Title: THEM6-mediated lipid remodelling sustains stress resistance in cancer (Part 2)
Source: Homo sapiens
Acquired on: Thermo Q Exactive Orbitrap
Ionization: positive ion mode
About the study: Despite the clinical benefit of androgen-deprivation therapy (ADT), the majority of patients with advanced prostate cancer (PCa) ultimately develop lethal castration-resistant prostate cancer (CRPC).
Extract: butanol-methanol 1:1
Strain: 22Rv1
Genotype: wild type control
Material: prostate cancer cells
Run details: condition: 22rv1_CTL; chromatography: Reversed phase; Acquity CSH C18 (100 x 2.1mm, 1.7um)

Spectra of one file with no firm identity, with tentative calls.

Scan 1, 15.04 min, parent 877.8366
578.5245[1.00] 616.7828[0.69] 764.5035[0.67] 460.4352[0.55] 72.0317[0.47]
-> Tentative composition C55H109N2O5+. This ion alone may not settle the call.
Peak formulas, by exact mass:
  460.4352 C27H58NO4+

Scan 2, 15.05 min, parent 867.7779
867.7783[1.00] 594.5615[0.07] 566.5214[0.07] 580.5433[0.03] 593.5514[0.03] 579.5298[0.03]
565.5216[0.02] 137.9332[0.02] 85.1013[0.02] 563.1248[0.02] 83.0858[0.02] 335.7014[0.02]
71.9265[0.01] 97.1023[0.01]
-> Ion formula C55H104NaO5+; adduct and structure open. This ion alone may not settle the call.

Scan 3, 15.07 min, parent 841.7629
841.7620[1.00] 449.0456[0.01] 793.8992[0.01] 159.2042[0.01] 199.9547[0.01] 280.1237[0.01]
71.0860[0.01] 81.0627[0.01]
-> Ion formula C53H102NaO5+; adduct and structure open. This ion alone may not settle the call.

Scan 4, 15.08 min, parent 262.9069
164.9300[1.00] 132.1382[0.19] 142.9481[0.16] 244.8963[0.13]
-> Reads as inorganic or metal-containing ion.

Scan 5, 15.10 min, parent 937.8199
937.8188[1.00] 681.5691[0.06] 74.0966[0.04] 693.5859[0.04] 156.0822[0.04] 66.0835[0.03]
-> Ion formula C59H110NaO6+; adduct and structure open. This ion alone may not settle the call.

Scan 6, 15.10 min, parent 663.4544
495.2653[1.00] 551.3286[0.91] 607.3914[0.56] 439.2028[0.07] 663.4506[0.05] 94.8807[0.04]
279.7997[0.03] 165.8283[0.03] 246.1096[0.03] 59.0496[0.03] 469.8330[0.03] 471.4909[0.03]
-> [M+H]+ of C42H63O4P, probably Tris(2,4-di-tert-butylphenyl)phosphate, CC(C)(C)c1ccc(OP(=O)(Oc2ccc(C(C)(C)C)cc2C(C)(C)C)Oc2ccc(C(C)(C)C)cc2C(C)(C)C)c(C(C)(C)C)c1. Likely class: Organic phosphoric acids and derivatives.
Ranked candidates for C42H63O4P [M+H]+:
  0.79 Tris(2,4-di-tert-butylphenyl)phosphate, CC(C)(C)c1ccc(OP(=O)(Oc2ccc(C(C)(C)C)cc2C(C)(C)C)Oc2ccc(C(C)(C)C)cc2C(C)(C)C)c(C(C)(C)C)c1
  0.04 tris(3,5-ditert-butylphenyl) phosphate, CC(C)(C)c1cc(OP(=O)(Oc2cc(C(C)(C)C)cc(C(C)(C)C)c2)Oc2cc(C(C)(C)C)cc(C(C)(C)C)c2)cc(C(C)(C)C)c1
  0.17 none of these
Peak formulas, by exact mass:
  439.2028 C26H32O4P+
  495.2653 C30H40O4P+
  551.3286 C34H48O4P+
  607.3914 C38H56O4P+ (loss of C4H8)
  663.4506 precursor

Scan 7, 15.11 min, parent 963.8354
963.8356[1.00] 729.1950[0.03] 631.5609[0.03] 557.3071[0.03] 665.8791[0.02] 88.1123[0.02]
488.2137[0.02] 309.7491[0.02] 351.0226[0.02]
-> Ion formula C61H112NaO6+; adduct and structure open. This ion alone may not settle the call.

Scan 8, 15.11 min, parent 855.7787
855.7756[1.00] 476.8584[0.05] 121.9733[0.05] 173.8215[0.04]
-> Tentative composition C54H104NaO5+. This ion alone may not settle the call.

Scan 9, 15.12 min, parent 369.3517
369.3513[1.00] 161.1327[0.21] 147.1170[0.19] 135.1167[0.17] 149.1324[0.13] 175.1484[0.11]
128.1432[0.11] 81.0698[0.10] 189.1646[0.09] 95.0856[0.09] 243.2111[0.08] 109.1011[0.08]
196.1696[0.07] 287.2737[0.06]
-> Tentatively Cholesterol, CC(C)CCCC(C)C1CCC2C3CC=C4CC(O)CCC4(C)C3CCC12C (C27H46O, [M+H-H2O]+). Likely class: Steroids and steroid derivatives.
Ranked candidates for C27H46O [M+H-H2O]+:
  0.58 Cholesterol, CC(C)CCCC(C)C1CCC2C3CC=C4CC(O)CCC4(C)C3CCC12C
  0.42 none of these
Peak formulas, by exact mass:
  81.0698 C6H9+
  95.0856 C7H11+
  109.1011 C8H13+
  135.1167 C10H15+
  147.1170 C11H15+
  149.1324 C11H17+
  161.1327 C12H17+
  175.1484 C13H19+
  189.1646 C14H21+
  243.2111 C18H27+
  287.2737 C21H35+ (loss of C6H10)
  369.3513 precursor

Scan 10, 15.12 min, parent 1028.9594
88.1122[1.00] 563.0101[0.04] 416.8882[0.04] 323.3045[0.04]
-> Tentative composition C66H126NO6+.

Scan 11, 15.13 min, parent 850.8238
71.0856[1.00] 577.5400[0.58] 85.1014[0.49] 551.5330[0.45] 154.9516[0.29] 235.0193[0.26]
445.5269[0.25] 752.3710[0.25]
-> Tentative composition C54H108NO5+.

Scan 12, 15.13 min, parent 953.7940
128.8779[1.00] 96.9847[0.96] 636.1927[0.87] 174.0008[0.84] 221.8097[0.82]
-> Ion formula C59H110KO6+; adduct and structure open. This ion alone may not settle the call. Much of the strong signal is not assigned to this ion.

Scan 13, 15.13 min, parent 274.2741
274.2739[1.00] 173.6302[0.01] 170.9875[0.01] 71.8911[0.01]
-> Tentative composition C16H36NO2+. A better scan would help confirm this.

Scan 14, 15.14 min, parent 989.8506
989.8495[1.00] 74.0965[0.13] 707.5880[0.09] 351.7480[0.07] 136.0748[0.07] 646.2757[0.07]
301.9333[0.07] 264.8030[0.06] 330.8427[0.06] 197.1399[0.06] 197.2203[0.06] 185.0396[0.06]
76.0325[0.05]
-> Ion formula C63H114NaO6+; adduct and structure open. This ion alone may not settle the call.

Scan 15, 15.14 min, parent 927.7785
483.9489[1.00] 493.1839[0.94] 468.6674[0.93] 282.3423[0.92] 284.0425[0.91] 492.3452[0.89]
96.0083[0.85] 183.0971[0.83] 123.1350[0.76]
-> Ion formula C57H108KO6+; adduct and structure open. This ion alone may not settle the call. Much of the strong signal is not assigned to this ion.

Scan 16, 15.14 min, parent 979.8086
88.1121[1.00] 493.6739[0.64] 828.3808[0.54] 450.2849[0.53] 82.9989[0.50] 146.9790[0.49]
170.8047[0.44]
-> Ion formula C61H112KO6+; adduct and structure open. This ion alone may not settle the call. Much of the strong signal is not assigned to this ion.

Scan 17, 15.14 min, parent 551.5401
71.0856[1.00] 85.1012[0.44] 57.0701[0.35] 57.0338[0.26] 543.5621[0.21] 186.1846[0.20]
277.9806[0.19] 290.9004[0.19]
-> Tentative formulas, best first: C36H71O3+, score 0.52. The first would be C36H70O3 as [M+H]+. If C36H71O3+: fragment formulas: 85.1012 C6H13+, 71.0856 C5H11+, 57.0701 C4H9+, 57.0338 C3H5O+. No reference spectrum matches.

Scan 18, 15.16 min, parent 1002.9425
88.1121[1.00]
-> Tentative composition C64H124NO6+.

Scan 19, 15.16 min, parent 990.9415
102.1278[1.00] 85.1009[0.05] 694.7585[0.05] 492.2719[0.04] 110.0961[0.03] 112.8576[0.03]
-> Tentative composition C63H124NO6+.
Peak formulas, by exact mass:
  85.1009 C6H13+

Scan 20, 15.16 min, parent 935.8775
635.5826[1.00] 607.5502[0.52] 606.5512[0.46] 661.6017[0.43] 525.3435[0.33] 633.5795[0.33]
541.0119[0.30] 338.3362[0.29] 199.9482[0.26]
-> Tentative composition C58H115N2O6+. This ion alone may not settle the call.

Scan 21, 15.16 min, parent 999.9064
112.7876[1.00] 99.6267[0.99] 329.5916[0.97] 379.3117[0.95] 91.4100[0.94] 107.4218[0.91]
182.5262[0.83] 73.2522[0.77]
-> Tentative composition C63H119N2O6+. This ion alone may not settle the call. Much of the strong signal is not assigned to this ion.

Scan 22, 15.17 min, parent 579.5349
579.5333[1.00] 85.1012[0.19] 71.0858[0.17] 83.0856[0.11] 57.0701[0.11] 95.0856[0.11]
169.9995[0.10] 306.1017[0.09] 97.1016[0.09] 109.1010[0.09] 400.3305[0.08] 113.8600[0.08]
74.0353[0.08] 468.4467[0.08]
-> Tentative composition C37H71O4+.
Peak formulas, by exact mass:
  57.0701 C4H9+
  71.0858 C5H11+
  83.0856 C6H11+
  85.1012 C6H13+
  95.0856 C7H11+
  97.1016 C7H13+
  109.1010 C8H13+
  579.5333 precursor

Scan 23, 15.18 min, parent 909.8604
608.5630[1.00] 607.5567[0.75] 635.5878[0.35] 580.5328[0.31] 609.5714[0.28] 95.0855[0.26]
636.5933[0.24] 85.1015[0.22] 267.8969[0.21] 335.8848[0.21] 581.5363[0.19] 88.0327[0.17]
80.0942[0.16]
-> Fragments with one fitting formula: 95.0855 C7H11+, 85.1015 C6H13+. No formula scored well. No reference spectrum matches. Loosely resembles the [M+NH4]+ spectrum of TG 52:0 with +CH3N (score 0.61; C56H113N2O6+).

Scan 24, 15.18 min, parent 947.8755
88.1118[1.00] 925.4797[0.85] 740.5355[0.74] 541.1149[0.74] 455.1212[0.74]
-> Ion formula C59H115N2O6+; adduct and structure open. This ion alone may not settle the call. Much of the strong signal is not assigned to this ion.

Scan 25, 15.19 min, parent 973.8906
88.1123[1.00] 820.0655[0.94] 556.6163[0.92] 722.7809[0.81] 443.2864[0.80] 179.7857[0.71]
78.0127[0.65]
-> Ion formula C61H117N2O6+; adduct and structure open. This ion alone may not settle the call.

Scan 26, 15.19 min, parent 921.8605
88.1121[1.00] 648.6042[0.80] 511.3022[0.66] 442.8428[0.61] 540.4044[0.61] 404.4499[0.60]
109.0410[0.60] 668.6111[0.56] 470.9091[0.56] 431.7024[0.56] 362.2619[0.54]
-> Ion formula C57H113N2O6+; adduct and structure open. This ion alone may not settle the call. Much of the strong signal is not assigned to this ion.

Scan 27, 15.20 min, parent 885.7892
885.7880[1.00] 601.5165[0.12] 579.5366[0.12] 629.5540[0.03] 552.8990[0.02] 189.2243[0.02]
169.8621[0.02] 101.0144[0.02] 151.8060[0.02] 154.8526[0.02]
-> Tentative composition C55H106NaO6+.
Peak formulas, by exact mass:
  579.5366 C37H71O4+
  601.5165 C37H70NaO4+
  885.7880 precursor

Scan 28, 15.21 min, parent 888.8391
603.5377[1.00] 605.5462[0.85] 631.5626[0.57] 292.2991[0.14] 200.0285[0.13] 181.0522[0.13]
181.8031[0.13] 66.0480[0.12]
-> Tentative composition C57H110NO5+. This ion alone may not settle the call.

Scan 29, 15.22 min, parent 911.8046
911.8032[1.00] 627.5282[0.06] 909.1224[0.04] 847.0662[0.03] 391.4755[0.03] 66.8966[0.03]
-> Ion formula C57H108NaO6+; adduct and structure open. This ion alone may not settle the call.
